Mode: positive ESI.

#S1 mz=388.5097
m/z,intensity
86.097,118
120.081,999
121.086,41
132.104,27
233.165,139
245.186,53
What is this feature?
Low-mass fragments fit 120.081 C8H10N+, 86.097 C5H12N+. Eluted at 4.3 min.

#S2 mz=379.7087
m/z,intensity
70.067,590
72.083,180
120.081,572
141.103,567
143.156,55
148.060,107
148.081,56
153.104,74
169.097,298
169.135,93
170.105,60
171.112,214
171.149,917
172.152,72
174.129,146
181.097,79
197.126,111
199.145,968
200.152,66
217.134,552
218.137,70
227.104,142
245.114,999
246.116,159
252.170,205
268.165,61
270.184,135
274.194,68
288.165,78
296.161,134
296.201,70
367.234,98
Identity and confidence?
Low-mass fragments fit 174.129 C12H16N+, 141.103 C7H13N2O+, 120.081 C8H10N+. Eluted at 3.9 min.

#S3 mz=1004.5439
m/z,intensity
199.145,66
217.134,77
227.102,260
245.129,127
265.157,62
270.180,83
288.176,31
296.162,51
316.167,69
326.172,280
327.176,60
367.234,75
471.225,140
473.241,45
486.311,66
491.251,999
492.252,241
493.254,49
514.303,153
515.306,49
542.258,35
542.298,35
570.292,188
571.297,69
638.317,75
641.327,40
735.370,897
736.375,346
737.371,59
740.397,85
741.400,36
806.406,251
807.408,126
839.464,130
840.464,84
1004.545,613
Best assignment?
Best ion formula, uncertain: C51H74N9O12+. Eluted at 4.7 min.
Peaks:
- 1004.545 C51H74N9O12+ precursor
- 806.406 C36H56N9O12+
- 316.167 C17H22N3O3+
- 270.180 C9H20N9O+
- 245.129 C14H17N2O2+
- 227.102 C8H13N5O3+•
- 217.134 C13H17N2O+
- 199.145 C10H19N2O2+

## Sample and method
Source given for the study: food metagenome
MS platform: maXis
Sample metadata: method: C18 reverse phase, positive ESI, maXis Impact HD; extract: ethanol-water (19:1); material: cooked minced meat
Study: GFOP - Food - Italy - Italy plate2
